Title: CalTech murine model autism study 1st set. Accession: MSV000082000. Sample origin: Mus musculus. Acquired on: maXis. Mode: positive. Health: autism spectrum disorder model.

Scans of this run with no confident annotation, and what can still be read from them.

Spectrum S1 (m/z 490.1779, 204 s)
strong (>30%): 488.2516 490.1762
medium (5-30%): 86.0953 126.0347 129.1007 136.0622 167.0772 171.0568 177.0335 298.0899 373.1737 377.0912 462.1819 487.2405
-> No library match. No formula scored well. Losses from the precursor: CO to 462.1819. By mass alone: 86.0953 C5H12N+.

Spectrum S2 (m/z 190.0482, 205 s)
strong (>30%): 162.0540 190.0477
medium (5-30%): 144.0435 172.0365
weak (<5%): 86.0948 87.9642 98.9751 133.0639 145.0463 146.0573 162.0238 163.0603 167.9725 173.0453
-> C10H8NO3+; most likely C10H7NO3 as [M+H]+. No structure assigned. This scan alone may not settle the call.
Chance of each structure for C10H7NO3 [M+H]+: 0.30 Kynurenic acid, O=C(O)c1cc(=O)c2ccccc2[nH]1 | 0.08 8-hydroxy-2-quinolinecarboxylic acid, O=C(O)c1ccc2cccc(O)c2n1 | 0.62 not listed
Peak assignments: 144.0435 = C9H6NO+ | 162.0540 = C9H8NO2+ | 190.0477 = precursor

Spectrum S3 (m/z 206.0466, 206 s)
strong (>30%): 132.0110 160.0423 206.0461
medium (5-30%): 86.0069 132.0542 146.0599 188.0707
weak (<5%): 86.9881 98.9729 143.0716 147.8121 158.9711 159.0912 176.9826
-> C7H12NO4S+; most likely C7H11NO4S as [M+H]+. No structure assigned. Class: Carboxylic acids and derivatives.
Chance of each structure for C7H11NO4S [M+H]+: 0.18 2-ethoxycarbonyl-1,3-thiazolidine-4-carboxylic acid, CCOC(=O)C1NC(C(=O)O)CS1 | 0.09 CC(C(=O)O)C1NC(C(=O)O)CS1 (in silico) | 0.73 not listed
Peak assignments: 86.9881 = C3H3OS+ | 98.9729 = H3O4S+ | 132.0110 = C4H6NO2S+ | 160.0423 = C6H10NO2S+ | 206.0461 = precursor

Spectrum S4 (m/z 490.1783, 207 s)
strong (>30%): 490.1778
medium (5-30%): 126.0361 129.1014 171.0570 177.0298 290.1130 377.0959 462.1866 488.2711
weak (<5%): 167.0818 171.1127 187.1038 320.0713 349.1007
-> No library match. No formula scored well.

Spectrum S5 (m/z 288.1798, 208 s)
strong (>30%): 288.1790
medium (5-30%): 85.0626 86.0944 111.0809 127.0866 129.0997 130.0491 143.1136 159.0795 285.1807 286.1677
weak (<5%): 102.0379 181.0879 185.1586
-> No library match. No formula scored well. By mass alone: 130.0491 C5H8NO3+, 127.0866 C6H11N2O+, 111.0809 C7H11O+.

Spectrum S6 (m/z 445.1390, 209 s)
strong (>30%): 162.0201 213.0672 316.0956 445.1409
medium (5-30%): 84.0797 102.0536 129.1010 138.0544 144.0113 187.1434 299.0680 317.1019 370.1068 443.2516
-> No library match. No formula scored well. Losses from the precursor: C2H5NO2 to 370.1068, C5H7NO3 to 316.0956. By mass alone: 102.0536 C4H8NO2+, 84.0797 C5H10N+.

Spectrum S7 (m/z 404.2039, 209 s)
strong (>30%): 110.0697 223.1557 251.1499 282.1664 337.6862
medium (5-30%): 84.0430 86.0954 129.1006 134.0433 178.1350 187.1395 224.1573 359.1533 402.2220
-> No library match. No formula scored well. By mass alone: 86.0954 C5H12N+.

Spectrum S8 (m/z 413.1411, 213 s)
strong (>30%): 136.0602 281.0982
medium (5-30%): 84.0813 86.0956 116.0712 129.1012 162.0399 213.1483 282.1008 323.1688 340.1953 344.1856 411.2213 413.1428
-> [M+H]+ of C15H20N6O8; best candidate, uncertain: N6-Threonylcarbamoyladenosine, CC(O)C(NC(=O)Nc1ncnc2c1ncn2C1OC(CO)C(O)C1O)C(=O)O.
Chance of each structure for C15H20N6O8 [M+H]+: 0.50 N6-Threonylcarbamoyladenosine, CC(O)C(NC(=O)Nc1ncnc2c1ncn2C1OC(CO)C(O)C1O)C(=O)O | 0.05 CC(O)C(NC(=O)N(c1ncnc2nc[nH]c12)C1OC(CO)C(O)C1O)C(=O)O | 0.03 CC(O)C(NC(=O)Nc1ncnc2nc[nH]c12)C(=O)OC1OC(CO)C(O)C1O | 0.42 not listed
Peak assignments: 84.0813 = C5H10N+ | 86.0956 = C5H12N+ | 116.0712 = C5H10NO2+ | 129.1012 = C6H13N2O+ | 281.0982 = C10H13N6O4+ | 413.1428 = precursor

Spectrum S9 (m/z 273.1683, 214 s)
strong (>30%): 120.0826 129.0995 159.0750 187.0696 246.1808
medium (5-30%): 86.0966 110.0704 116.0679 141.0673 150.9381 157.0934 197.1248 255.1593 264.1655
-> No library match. No formula scored well. By mass alone: 86.0966 C5H12N+.

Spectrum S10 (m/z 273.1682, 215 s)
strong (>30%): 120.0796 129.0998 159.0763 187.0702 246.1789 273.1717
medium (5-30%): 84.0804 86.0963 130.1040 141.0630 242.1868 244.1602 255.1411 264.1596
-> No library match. No formula scored well. By mass alone: 120.0796 C8H10N+, 86.0963 C5H12N+, 84.0804 C5H10N+.

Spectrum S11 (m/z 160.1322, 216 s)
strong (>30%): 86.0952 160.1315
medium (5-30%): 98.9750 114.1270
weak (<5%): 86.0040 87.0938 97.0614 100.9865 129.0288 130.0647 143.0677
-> Ion formula C8H18NO2+; adduct and structure open. This scan alone may not settle the call.
Peak assignments: 86.0952 = C5H12N+ | 114.1270 = C7H16N+ | 160.1315 = precursor

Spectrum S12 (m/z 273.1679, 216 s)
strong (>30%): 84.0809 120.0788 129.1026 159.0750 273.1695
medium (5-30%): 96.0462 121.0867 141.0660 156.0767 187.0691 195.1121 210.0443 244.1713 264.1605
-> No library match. No formula scored well. By mass alone: 129.1026 C6H13N2O+, 84.0809 C5H10N+.

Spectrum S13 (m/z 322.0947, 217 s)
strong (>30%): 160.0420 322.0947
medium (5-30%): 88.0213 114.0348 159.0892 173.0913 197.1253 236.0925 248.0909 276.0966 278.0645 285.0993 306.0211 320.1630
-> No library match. No formula scored well. Losses from the precursor: C6H10O5 to 160.0420.

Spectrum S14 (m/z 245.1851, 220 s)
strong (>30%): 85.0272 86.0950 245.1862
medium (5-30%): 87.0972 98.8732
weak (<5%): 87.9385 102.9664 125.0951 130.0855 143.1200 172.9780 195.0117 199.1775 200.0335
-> [M+H]+ of C12H24N2O3; a weak lead is Leucylleucine, CC(C)CC(N)C(=O)NC(CC(C)C)C(=O)O or something close to it. This scan alone may not settle the call.
Chance of each structure for C12H24N2O3 [M+H]+: 0.08 Leucylleucine, CC(C)CC(N)C(=O)NC(CC(C)C)C(=O)O | 0.03 H-Leu-Ile-OH, CCC(C)C(NC(=O)C(N)CC(C)C)C(=O)O | 0.89 not listed
Peak assignments: 85.0272 = C4H5O2+ | 86.0950 = C5H12N+ | 245.1862 = precursor

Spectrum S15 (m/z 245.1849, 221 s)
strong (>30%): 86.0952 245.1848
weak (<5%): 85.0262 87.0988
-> Best ion formula, uncertain: C12H25N2O3+. This scan alone may not settle the call.
Peak assignments: 86.0952 = C5H12N+ | 245.1848 = precursor

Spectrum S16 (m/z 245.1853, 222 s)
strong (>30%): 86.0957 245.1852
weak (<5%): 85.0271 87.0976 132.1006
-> [M+H]+ of C12H24N2O3; a weak lead is Leucylleucine, CC(C)CC(N)C(=O)NC(CC(C)C)C(=O)O or something close to it. Class: Carboxylic acids and derivatives.
Chance of each structure for C12H24N2O3 [M+H]+: 0.56 Leucylleucine, CC(C)CC(N)C(=O)NC(CC(C)C)C(=O)O | 0.05 H-Leu-Ile-OH, CCC(C)C(NC(=O)C(N)CC(C)C)C(=O)O | 0.04 H-Ile-Leu-OH, CCC(C)C(N)C(=O)NC(CC(C)C)C(=O)O | 0.03 Isoleucylisoleucine, CCC(C)C(N)C(=O)NC(C(=O)O)C(C)CC | 0.32 not listed
Peak assignments: 86.0957 = C5H12N+ | 245.1852 = precursor

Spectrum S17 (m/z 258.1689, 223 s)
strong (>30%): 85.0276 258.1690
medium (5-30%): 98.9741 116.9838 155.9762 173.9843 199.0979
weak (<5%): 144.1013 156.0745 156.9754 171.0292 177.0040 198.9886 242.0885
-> Best ion formula, uncertain: C13H24NO4+.

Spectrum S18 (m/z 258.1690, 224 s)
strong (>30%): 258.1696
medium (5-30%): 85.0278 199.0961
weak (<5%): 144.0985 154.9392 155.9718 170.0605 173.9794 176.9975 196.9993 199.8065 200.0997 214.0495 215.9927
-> Best ion formula, uncertain: C13H24NO4+.
Peak assignments: 85.0278 = C4H5O2+ | 199.0961 = C10H15O4+ | 258.1696 = precursor

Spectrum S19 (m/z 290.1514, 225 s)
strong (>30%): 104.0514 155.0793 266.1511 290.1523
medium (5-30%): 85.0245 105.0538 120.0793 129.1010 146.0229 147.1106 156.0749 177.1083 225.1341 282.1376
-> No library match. Candidate ion formulas, none certain: C12H24N3O3S+, score 0.11.

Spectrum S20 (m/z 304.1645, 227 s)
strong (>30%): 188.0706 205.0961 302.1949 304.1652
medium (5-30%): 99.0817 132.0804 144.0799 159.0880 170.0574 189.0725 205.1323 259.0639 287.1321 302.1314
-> Best ion formula, uncertain: C16H22N3O3+. Class: Carboxylic acids and derivatives.
Peak assignments: 132.0804 = C9H10N+ | 144.0799 = C10H10N+ | 188.0706 = C11H10NO2+ | 205.0961 = C11H13N2O2+ | 205.1323 = C12H17N2O+ | 304.1652 = precursor

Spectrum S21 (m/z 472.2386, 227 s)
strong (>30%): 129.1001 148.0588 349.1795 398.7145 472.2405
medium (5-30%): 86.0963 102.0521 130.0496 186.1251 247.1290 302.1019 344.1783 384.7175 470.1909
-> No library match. No formula scored well. By mass alone: 130.0496 C5H8NO3+, 86.0963 C5H12N+.

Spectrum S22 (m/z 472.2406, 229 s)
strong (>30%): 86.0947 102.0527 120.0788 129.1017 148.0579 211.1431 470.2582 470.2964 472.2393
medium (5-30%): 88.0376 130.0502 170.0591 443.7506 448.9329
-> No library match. No formula scored well. By mass alone: 88.0376 C3H6NO2+, 86.0947 C5H12N+.

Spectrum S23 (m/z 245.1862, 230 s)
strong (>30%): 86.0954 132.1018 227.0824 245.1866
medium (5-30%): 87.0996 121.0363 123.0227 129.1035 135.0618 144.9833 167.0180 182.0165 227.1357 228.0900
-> C12H25N2O3+; most likely C12H24N2O3 as [M+H]+. No structure assigned. Class: Carboxylic acids and derivatives.
Peak assignments: 86.0954 = C5H12N+ | 132.1018 = C6H14NO2+ | 245.1866 = precursor

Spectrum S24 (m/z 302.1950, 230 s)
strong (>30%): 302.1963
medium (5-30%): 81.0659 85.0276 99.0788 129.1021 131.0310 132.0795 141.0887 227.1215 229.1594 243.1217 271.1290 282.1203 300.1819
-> Best ion formula, uncertain: C15H28NO5+. This scan alone may not settle the call.

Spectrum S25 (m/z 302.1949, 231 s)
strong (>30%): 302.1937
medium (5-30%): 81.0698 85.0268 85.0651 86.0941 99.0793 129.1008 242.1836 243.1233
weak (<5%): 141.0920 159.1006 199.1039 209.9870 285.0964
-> C15H28NO5+; most likely C15H27NO5 as [M+H]+. No structure assigned.

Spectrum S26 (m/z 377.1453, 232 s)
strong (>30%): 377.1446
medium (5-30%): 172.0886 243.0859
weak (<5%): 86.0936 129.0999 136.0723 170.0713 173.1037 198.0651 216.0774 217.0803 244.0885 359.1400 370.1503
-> [M+H]+ of C17H20N4O6; best candidate, uncertain: Riboflavin, Cc1cc2nc3c(=O)[nH]c(=O)nc-3n(CC(O)C(O)C(O)CO)c2cc1C. Class: Pteridines and derivatives.
Chance of each structure for C17H20N4O6 [M+H]+: 0.68 Riboflavin, Cc1cc2nc3c(=O)[nH]c(=O)nc-3n(CC(O)C(O)C(O)CO)c2cc1C | 0.32 not listed
Peak assignments: 198.0651 = C11H8N3O+ | 217.0803 = C8H13N2O5+ | 377.1446 = precursor

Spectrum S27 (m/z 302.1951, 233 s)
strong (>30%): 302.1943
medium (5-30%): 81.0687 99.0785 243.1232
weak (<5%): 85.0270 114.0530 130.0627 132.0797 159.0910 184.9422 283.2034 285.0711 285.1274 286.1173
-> Best ion formula, uncertain: C15H28NO5+. This scan alone may not settle the call.

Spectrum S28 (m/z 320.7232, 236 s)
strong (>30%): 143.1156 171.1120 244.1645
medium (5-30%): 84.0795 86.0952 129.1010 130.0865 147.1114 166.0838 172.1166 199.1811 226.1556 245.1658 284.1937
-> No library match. No formula scored well. By mass alone: 86.0952 C5H12N+, 84.0795 C5H10N+.

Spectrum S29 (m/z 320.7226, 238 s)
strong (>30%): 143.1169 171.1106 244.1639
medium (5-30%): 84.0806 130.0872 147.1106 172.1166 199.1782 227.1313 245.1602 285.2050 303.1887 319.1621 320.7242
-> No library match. No formula scored well. By mass alone: 84.0806 C5H10N+.
